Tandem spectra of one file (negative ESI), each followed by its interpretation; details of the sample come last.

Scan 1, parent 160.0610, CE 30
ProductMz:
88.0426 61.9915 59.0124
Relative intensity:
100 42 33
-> C6H10NO4-; most likely C6H11NO4 as [M-H]-. No structure assigned. Much of the strong signal is not assigned to this ion. The spectrum may be mixed. Retention 371 s.

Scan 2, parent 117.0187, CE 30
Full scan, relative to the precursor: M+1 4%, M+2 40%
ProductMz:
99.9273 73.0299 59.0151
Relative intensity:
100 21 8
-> The ion is C4H5O4-. Much of the strong signal is not assigned to this ion. Retention 370 s.

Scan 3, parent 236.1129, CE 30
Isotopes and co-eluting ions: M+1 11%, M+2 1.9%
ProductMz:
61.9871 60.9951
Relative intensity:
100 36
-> Ion formula probably C9H18NO6-. This scan alone may not settle the call. Retention 372 s.

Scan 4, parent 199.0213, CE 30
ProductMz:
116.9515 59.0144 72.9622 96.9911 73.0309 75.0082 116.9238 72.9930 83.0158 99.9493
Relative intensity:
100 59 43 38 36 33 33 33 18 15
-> Fragments with one fitting formula: 75.0082 C2H3O3-, 73.0309 C3H5O2-, 72.9930 C2HO3-, 59.0144 C2H3O2-. The spectrum may be mixed. Retention 370 s.

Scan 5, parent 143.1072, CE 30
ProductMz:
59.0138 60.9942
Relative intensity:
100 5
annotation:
[C2H3O2-] -
-> C8H15O2-; most likely C8H16O2 as [M-H]-. No structure assigned. This scan alone may not settle the call. The spectrum may be mixed. Retention 370 s.
Possible structures for C8H16O2 [M-H]- (probability): Hexyl acetate, CCCCCCOC(C)=O (23%); not listed (77%)

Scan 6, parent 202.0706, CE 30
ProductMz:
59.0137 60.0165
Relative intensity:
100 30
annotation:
[C2H3O2-] -
-> C8H12NO5-; most likely C8H13NO5 as [M-H]-. No structure assigned. This scan alone may not settle the call. The spectrum may be mixed. Retention 372 s.

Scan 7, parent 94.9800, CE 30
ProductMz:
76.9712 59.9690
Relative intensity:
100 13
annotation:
[CHO2S-] -
-> The ion is CH3O3S-. This scan alone may not settle the call. Retention 373 s.
Possible structures for CH4O3S [M-H]- (probability): Methanesulfonic acid, CS(=O)(=O)O (11%); hydroxymethanesulfinic acid, O=S(O)CO (3%); sulfanylmethanetriol, OC(O)(O)S (3%); not listed (83%)

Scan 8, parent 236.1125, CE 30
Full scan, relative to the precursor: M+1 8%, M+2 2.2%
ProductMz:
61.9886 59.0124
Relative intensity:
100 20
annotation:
- [C2H3O2-]
-> Ion formula probably C9H18NO6-. This scan alone may not settle the call. Retention 372 s.

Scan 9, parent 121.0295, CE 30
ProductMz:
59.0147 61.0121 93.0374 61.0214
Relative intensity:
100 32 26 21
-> The ion is C7H5O2-. Retention 373 s.

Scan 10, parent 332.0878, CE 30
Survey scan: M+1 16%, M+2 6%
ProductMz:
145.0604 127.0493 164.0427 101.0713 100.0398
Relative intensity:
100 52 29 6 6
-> Fragments with one fitting formula: 145.0604 C5H9N2O3-, 101.0713 C4H9N2O-. Retention 373 s.

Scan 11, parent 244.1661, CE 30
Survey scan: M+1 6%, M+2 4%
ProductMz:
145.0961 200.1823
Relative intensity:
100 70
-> The ion is C11H22N3O3-. This scan alone may not settle the call. Much of the strong signal is not assigned to this ion. Retention 371 s.

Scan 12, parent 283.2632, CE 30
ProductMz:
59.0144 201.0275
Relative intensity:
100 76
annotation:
[C2H3O2-] -
-> C18H35O2-; most likely C18H36O2 as [M-H]-. No structure assigned. Class: Fatty Acyls. The spectrum may be mixed. Retention 370 s.

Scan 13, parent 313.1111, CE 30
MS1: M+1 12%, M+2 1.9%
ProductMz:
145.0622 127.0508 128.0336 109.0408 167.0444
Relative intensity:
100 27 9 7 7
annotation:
[C5H9N2O3-] [C5H7N2O2-] - [C5H5N2O-] -
-> Ion formula probably C12H17N4O6-. Retention 371 s.

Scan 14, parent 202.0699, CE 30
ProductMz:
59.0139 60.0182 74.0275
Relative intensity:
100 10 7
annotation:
[C2H3O2-] - -
-> C8H12NO5-; most likely C8H13NO5 as [M-H]-. No structure assigned. This scan alone may not settle the call. The spectrum may be mixed. Retention 372 s.

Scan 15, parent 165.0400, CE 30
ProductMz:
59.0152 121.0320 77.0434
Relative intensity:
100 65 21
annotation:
[C2H3O2-] - -
-> The ion is C5H9O6-. Retention 373 s.
Possible structures (probability): Xylonic acid, O=C(O)C(O)C(O)C(O)CO as [M-H]- (8%); Xylan,Birch, OC1OC(O)C(O)C(O)C1O as [M-H]- (5%); Glycolaldehyde dimer, OC1COC(O)CO1 as [M+HCOO]- (3%); not listed (84%)

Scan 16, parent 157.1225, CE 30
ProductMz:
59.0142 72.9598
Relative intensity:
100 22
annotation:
[C2H3O2-] -
-> C9H17O2-; most likely C9H18O2 as [M-H]-. No structure assigned. This scan alone may not settle the call. The spectrum may be mixed. Retention 371 s.
Possible structures for C9H18O2 [M-H]- (probability): Heptyl acetate, CCCCCCCOC(C)=O (29%); not listed (71%)

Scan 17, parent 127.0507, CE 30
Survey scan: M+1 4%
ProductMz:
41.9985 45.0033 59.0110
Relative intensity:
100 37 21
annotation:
[CNO-] - -
-> C5H7N2O2-; most likely C5H8N2O2 as [M-H]-. No structure assigned. This scan alone may not settle the call. Retention 370 s.
Possible structures for C5H8N2O2 [M-H]- (probability): 5,6-dihydro thymine, CC1CNC(=O)NC1=O (12%); 5,5-Dimethylhydantoin, CC1(C)NC(=O)NC1=O (7%); not listed (81%)

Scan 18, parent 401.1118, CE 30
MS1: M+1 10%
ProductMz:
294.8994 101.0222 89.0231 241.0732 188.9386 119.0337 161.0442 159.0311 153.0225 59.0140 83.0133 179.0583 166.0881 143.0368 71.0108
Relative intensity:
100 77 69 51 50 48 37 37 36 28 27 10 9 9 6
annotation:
- - [C3H5O3-] - - [C4H7O4-] - [C6H7O5-] [C4H9O4S-] [C2H3O2-] [C4H3O2-] - - - -
-> Ion formula probably C14H25O11S-. Retention 373 s.
Possible structures for C14H26O11S [M-H]- (probability): OCC1OC(OC2C(CO)OC(OCCS)C(O)C2O)C(O)C(O)C1O (35%); not listed (65%)

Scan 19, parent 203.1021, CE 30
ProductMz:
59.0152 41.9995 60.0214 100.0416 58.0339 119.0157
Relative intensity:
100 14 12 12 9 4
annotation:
[C2H3O2-] [CNO-] - [C4H6NO2-] - -
-> Ion formula probably C8H15N2O4-. The spectrum may be mixed. Retention 371 s.
Possible structures for C8H16N2O4 [M-H]- (probability): N(6)-acetyl-N(6)-hydroxy-lysine, CC(=O)N(O)CCCCC(N)C(=O)O (25%); not listed (75%)

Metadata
MS platform: ABI Sciex 6600 TripleTOF
Sample: run type: pooled QC; method: HILIC, negative mode; material: Holobiont; sample source: holobiont; chromatography: HILIC; ACQUITY UPLC BEH Amide (100 x 2.1mm,1.7um)
Data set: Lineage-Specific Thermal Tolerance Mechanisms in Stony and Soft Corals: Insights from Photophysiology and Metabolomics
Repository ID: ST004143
